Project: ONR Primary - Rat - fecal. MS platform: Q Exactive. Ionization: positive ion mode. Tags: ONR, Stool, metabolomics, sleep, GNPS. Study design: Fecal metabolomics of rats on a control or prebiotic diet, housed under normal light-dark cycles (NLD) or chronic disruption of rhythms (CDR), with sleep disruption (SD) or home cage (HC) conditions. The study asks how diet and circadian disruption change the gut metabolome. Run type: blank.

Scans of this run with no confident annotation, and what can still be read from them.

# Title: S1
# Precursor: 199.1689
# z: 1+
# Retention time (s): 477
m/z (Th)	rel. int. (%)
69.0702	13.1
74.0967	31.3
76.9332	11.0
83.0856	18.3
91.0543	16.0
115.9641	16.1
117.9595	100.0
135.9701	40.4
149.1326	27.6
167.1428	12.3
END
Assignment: C12H23O2+; most likely C12H22O2 as [M+H]+. No structure assigned. Some main peaks are unassigned, so the spectrum may be mixed.

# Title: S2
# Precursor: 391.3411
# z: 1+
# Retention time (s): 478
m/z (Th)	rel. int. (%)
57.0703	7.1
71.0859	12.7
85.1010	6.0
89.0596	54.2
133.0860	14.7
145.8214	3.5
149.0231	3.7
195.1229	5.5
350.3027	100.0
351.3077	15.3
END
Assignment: C22H47O5+; most likely C22H46O5 as [M+H]+. No structure assigned.

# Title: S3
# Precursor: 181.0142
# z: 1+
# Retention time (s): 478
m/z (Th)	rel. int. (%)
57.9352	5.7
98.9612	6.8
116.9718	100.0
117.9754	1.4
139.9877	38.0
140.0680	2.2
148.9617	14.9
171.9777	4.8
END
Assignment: Likely inorganic or metal-containing ion. Confidence 0.80.

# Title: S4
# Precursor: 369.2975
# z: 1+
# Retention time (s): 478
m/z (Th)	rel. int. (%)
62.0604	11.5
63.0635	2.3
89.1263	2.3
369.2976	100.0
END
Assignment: The ion is C20H42NaO4+. This ion alone may not settle the call.

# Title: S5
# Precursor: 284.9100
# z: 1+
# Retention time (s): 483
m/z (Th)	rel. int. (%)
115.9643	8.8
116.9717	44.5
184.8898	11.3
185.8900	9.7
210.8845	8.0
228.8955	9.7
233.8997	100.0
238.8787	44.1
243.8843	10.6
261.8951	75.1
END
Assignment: Likely inorganic or metal-containing ion. Confidence 0.80.

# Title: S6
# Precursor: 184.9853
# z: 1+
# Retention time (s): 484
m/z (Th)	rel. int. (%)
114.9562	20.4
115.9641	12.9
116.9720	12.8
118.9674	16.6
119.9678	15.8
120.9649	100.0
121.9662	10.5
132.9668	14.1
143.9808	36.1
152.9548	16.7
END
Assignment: Likely inorganic or metal-containing ion. Confidence 0.80.

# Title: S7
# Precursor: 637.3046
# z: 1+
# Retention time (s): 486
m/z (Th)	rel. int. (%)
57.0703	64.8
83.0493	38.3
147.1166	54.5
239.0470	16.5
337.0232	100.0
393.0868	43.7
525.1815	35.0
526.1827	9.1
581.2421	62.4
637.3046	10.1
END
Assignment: Tentatively CC(C)(C)c1ccc(OP2(=O)OCC3(CO2)COP(=O)(Oc2ccc(C(C)(C)C)cc2C(C)(C)C)OC3)c(C(C)(C)C)c1 (C33H50O8P2, [M+H]+). Confidence 0.64.
Chance of each structure for C33H50O8P2 [M+H]+: CC(C)(C)c1ccc(OP2(=O)OCC3(CO2)COP(=O)(Oc2ccc(C(C)(C)C)cc2C(C)(C)C)OC3)c(C(C)(C)C)c1: 64%; something else: 36%
Assigned peaks: 637.3046 precursor; 581.2421 C29H43O8P2+ loss of C4H8; 525.1815 C25H35O8P2+; 393.0868 C15H23O8P2+; 337.0232 C11H15O8P2+; 239.0470 C11H12O4P+; 147.1166 C11H15+; 83.0493 C5H7O+; 57.0703 C4H9+

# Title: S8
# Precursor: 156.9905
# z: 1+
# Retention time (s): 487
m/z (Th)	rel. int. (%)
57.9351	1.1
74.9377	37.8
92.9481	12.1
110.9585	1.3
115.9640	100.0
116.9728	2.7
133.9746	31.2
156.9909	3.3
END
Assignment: Likely inorganic or metal-containing ion. Confidence 0.80.

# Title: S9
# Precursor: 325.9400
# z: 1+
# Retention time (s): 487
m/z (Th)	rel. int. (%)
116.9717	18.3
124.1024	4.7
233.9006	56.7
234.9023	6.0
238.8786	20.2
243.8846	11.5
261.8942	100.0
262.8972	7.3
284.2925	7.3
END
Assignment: Likely inorganic or metal-containing ion. Confidence 0.80.

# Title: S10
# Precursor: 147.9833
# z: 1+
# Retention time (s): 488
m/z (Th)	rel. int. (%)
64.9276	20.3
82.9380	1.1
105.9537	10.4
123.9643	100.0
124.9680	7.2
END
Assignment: Likely inorganic or metal-containing ion. Confidence 0.80.

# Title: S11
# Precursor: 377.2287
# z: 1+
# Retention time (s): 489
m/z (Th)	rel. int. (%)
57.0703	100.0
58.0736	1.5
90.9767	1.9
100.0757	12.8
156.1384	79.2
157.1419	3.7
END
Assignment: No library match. Ranked ion formulas (unconfirmed): C17H33N2O7+ (score 0.11, explains 83%).

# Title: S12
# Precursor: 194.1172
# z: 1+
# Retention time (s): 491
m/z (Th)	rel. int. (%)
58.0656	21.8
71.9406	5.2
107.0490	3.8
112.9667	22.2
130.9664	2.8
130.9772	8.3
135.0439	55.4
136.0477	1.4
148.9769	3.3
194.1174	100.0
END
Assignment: C11H16NO2+; most likely C11H16NO2 as [M]+. No structure assigned. Confidence 0.73.
Chance of each structure for C11H16NO2 [M]+: (4-carboxyphenyl)methyl-trimethylazanium, C[N+](C)(C)Cc1ccc(C(=O)O)cc1: 53%; something else: 47%
Assigned peaks: 194.1174 precursor; 135.0439 C8H7O2+ loss of C3H9N; 107.0490 C7H7O+ loss of C4H9NO; 58.0656 C3H8N+

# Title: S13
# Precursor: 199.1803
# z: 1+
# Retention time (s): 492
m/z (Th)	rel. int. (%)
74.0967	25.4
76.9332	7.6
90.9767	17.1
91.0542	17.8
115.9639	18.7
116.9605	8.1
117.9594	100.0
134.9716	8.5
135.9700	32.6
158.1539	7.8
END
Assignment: C11H23N2O+; most likely C11H22N2O as [M+H]+. No structure assigned. Some main peaks are unassigned, so the spectrum may be mixed.

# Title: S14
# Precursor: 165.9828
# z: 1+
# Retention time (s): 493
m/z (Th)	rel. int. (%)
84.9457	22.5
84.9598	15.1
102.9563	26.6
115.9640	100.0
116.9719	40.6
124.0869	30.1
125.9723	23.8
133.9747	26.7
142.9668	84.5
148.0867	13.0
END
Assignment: Likely inorganic or metal-containing ion. Confidence 0.80.

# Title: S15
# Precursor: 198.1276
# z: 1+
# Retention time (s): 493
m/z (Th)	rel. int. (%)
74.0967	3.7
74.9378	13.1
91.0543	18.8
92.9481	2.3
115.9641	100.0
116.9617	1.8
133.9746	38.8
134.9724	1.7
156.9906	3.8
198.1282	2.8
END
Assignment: The ion is C14H16N+. Some main peaks are unassigned, so the spectrum may be mixed.
